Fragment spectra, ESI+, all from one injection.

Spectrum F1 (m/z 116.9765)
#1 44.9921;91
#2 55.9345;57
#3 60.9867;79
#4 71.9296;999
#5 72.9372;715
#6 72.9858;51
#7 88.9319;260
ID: Likely inorganic or metal-containing ion. Estimated probability 0.80.

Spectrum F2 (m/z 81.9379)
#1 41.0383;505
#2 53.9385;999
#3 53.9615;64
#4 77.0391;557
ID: Likely inorganic or metal-containing ion. This scan alone may not settle the call. Estimated probability 0.78.

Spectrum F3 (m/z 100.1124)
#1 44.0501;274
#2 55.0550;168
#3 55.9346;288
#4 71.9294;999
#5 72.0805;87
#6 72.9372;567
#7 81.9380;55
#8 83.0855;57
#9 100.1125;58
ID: C6H14N+; most likely C6H13N as [M+H]+. No structure assigned. Some main peaks are unassigned, so the spectrum may be mixed.

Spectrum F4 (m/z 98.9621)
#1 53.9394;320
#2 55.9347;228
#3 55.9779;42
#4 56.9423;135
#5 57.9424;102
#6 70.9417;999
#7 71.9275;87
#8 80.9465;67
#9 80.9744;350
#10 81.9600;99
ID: Likely inorganic or metal-containing ion. Estimated probability 0.80.

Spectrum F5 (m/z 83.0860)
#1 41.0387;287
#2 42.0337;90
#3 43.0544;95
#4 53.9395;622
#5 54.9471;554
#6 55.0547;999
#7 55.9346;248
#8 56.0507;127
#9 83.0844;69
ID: Composition C6H11+; not identified further.

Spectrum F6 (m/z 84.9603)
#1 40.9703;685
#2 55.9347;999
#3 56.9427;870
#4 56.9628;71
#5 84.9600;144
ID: Likely inorganic or metal-containing ion. Estimated probability 0.80.

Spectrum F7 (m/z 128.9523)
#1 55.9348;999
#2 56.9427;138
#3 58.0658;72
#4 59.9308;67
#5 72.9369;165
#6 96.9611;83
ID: Likely inorganic or metal-containing ion. Estimated probability 0.80.

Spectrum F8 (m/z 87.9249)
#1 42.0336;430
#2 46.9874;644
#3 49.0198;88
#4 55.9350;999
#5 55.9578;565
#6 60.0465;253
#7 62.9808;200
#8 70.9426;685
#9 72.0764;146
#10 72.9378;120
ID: Likely inorganic or metal-containing ion. Estimated probability 0.80.

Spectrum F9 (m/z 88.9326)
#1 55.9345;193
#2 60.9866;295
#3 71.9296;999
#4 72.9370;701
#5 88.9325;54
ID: Likely inorganic or metal-containing ion. Estimated probability 0.80.

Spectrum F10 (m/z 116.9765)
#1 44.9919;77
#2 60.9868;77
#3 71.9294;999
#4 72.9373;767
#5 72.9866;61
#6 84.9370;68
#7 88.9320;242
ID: Likely inorganic or metal-containing ion. Estimated probability 0.80.

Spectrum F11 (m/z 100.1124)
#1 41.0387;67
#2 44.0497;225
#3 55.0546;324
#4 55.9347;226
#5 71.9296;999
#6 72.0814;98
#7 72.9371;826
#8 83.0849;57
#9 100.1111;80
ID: C6H14N+; most likely C6H13N as [M+H]+. No structure assigned. Some main peaks are unassigned, so the spectrum may be mixed.

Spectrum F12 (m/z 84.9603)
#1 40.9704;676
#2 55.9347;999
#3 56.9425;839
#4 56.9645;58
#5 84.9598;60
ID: Likely inorganic or metal-containing ion. Estimated probability 0.80.

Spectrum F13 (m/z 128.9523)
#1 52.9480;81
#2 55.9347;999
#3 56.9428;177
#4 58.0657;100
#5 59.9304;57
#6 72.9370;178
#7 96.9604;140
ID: Likely inorganic or metal-containing ion. Estimated probability 0.80.

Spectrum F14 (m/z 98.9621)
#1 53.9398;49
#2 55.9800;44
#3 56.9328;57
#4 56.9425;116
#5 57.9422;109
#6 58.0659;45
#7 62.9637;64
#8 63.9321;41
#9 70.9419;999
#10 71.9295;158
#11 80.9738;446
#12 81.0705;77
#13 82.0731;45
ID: Likely inorganic or metal-containing ion. Estimated probability 0.80.

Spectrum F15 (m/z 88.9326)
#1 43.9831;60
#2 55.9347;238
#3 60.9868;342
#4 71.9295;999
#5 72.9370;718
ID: Likely inorganic or metal-containing ion. Estimated probability 0.80.

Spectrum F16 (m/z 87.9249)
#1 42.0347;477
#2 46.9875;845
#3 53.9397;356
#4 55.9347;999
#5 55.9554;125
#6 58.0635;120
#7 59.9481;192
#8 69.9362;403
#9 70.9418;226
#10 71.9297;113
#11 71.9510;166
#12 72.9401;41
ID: Likely inorganic or metal-containing ion. Estimated probability 0.80.

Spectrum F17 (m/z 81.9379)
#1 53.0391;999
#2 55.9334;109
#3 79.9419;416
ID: Likely inorganic or metal-containing ion. This scan alone may not settle the call. Estimated probability 0.78.

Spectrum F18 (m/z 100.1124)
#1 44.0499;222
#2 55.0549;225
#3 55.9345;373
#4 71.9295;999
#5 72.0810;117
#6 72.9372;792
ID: C6H14N+; most likely C6H13N as [M+H]+. No structure assigned. Some main peaks are unassigned, so the spectrum may be mixed.

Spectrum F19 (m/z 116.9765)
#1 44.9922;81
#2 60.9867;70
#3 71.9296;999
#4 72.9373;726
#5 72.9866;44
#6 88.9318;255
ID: Likely inorganic or metal-containing ion. Estimated probability 0.80.

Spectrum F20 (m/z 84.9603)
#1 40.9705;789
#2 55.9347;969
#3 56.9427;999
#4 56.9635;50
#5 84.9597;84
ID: Likely inorganic or metal-containing ion. Estimated probability 0.80.

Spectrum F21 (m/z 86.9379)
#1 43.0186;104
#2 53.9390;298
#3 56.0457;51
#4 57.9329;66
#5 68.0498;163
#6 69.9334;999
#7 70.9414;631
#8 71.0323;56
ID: No annotation.

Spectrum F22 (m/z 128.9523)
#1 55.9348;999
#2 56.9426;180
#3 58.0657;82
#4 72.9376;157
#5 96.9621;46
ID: Likely inorganic or metal-containing ion. Estimated probability 0.80.

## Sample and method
Species: Homo sapiens
Acquired on: 6545 Q-TOF LC/MS
Study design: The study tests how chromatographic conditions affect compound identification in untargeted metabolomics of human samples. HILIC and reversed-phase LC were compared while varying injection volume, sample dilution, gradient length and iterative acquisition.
Sample metadata: dose: 30 uL injection
Title: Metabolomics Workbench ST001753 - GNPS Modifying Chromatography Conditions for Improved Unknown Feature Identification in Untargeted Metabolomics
Tags: GNPS
